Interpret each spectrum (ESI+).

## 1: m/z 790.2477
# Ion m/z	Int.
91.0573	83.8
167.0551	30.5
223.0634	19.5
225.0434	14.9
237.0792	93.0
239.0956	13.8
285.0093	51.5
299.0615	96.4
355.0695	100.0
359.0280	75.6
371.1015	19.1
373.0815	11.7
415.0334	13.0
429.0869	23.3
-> Reads as siloxane background ion. Eluted at 11.1 min.

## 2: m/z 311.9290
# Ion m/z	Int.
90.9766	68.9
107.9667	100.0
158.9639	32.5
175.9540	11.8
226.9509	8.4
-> Reads as inorganic or metal-containing ion. Eluted at 13.7 min.

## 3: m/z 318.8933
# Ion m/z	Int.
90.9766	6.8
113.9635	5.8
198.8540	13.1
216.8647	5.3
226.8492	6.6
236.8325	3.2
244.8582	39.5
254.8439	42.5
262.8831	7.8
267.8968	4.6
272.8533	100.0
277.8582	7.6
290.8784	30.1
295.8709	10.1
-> Reads as inorganic or metal-containing ion. Eluted at 13.8 min.

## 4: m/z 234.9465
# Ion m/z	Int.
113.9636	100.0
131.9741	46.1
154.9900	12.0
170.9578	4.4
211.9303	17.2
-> Reads as inorganic or metal-containing ion. Eluted at 13.8 min.

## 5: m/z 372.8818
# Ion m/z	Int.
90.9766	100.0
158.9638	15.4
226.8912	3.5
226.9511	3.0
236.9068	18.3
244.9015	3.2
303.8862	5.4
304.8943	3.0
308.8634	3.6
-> Reads as inorganic or metal-containing ion. Eluted at 13.8 min.

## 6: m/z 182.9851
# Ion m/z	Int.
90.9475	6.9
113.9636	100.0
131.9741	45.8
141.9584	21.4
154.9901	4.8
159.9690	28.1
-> Reads as inorganic or metal-containing ion. Eluted at 14.6 min.

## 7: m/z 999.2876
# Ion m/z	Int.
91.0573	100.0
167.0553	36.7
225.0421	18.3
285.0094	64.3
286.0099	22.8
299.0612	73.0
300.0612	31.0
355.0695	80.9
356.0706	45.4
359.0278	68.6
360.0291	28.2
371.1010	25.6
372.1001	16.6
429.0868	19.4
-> Reads as siloxane background ion. Eluted at 11.5 min.

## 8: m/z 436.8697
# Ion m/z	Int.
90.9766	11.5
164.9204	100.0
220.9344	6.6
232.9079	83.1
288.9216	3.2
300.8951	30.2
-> Reads as inorganic or metal-containing ion. Eluted at 13.7 min.

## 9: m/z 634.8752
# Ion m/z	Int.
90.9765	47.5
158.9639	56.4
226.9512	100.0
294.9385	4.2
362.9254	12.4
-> Reads as inorganic or metal-containing ion. Eluted at 13.3 min.

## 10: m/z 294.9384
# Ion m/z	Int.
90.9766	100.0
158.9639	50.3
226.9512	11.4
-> Reads as inorganic or metal-containing ion. Eluted at 10.9 min.

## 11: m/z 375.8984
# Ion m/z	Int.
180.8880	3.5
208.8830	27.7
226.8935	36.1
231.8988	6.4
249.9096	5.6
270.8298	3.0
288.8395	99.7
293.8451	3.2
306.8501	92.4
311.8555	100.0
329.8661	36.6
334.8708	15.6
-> Reads as inorganic or metal-containing ion. Eluted at 13.8 min.

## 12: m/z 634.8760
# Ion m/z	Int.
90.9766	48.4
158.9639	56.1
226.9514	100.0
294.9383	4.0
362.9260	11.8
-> Reads as inorganic or metal-containing ion. Eluted at 13.7 min.

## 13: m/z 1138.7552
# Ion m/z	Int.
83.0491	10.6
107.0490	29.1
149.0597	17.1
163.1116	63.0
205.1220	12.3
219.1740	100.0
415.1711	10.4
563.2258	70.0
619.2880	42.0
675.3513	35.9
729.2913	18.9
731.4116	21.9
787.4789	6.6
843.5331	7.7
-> Best ion formula, uncertain: C69H104NO12+. Eluted at 10.7 min.
Assigned peaks: 729.2913 C41H45O12+; 675.3513 C40H51O9+; 219.1740 C15H23O+; 205.1220 C13H17O2+; 163.1116 C11H15O+; 149.0597 C9H9O2+; 107.0490 C7H7O+; 83.0491 C5H7O+
Possible structures for C69H100O12 [M+NH4]+ (probability): CC(C)(C)c1cc(CCC(=O)OC(OC(=O)CCc2cc(C(C)(C)C)c(O)c(C(C)(C)C)c2)(OC(=O)CCc2cc(C(C)(C)C)c(O)c(C(C)(C)C)c2)OC(=O)CCc2cc(C(C)(C)C)c(O)c(C(C)(C)C)c2)cc(C(C)(C)C)c1O 11%; CC(C)(C)c1cc(CCC(=O)OCC(COC(=O)CCc2cc(C(C)(C)C)c(O)c(C(C)(C)C)c2)(COC(=O)CCc2cc(C(C)(C)C)c(O)c(C(C)(C)C)c2)COC(=O)CCc2cc(C(C)(C)C)c(O)c(C(C)(C)C)c2)ccc1O 9%; none of these 80%

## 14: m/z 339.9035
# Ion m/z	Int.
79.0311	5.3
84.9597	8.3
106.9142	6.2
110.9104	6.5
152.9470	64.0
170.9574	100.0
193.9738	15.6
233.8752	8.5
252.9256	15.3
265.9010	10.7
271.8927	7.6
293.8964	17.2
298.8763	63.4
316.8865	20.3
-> Reads as inorganic or metal-containing ion. Eluted at 13.8 min.

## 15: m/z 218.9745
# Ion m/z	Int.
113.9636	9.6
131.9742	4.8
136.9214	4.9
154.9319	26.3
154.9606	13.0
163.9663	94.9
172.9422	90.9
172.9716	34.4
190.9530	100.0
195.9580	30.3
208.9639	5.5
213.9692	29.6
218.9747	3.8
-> Reads as inorganic or metal-containing ion. Eluted at 13.8 min.

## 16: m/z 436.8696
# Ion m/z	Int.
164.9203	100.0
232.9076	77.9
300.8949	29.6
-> Reads as inorganic or metal-containing ion. Eluted at 13.0 min.

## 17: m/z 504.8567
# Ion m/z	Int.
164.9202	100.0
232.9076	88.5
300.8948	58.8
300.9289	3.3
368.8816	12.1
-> Reads as inorganic or metal-containing ion. Eluted at 12.8 min.

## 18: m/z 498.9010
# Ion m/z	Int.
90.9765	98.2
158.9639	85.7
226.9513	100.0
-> Probably not a sample metabolite as such: salt cluster ion, C7H3O10F6Na6+. Eluted at 13.7 min.

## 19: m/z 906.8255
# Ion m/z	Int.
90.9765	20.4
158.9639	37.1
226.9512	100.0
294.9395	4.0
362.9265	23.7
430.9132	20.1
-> Probably not a sample metabolite as such: salt cluster ion, C13H13O26Na14+. This scan alone may not settle the call. Eluted at 13.4 min.

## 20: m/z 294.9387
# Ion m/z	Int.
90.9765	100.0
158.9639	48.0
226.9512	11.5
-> Reads as inorganic or metal-containing ion. Eluted at 11.6 min.

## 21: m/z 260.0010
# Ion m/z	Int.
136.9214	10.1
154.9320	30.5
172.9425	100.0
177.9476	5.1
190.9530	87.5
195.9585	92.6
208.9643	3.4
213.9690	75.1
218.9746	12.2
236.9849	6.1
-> Reads as inorganic or metal-containing ion. Eluted at 13.8 min.

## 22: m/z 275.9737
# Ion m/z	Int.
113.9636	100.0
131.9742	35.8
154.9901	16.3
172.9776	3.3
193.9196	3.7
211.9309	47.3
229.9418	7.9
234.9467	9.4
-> Reads as inorganic or metal-containing ion. Eluted at 13.8 min.

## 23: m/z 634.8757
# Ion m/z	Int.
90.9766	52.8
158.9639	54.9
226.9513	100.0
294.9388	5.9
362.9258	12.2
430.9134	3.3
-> Reads as inorganic or metal-containing ion. Eluted at 12.5 min.

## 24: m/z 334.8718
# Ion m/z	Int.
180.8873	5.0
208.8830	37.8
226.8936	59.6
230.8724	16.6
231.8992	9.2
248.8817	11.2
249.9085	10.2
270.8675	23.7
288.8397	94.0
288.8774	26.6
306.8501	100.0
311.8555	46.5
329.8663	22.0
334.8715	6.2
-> Reads as inorganic or metal-containing ion. Eluted at 13.8 min.

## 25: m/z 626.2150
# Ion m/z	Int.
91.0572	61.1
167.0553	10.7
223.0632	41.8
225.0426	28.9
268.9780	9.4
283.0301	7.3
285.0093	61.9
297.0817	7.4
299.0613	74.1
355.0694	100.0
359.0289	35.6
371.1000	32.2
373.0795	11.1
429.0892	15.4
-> Reads as siloxane background ion. Eluted at 10.9 min.

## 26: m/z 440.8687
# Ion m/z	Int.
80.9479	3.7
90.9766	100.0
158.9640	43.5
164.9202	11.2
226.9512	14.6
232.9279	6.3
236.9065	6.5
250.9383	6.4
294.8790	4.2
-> Reads as inorganic or metal-containing ion. Eluted at 13.8 min.

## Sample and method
MS platform: Q Exactive
Preparation in this study: NIH natural product mixture, reversed-phase LC-MS/MS on Q Exactive in data-dependent mode, positive mode, with post-column infusion of salt solution or water; triplicate injections.
Sample metadata: treatment: post-column ammonium acetate; material: NIH natural product standard mixture
Dataset: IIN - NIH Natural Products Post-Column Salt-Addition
Tags: NIH Natural Product Library, MS/MS, Salt Adducts, Ion Identity Networking
Repository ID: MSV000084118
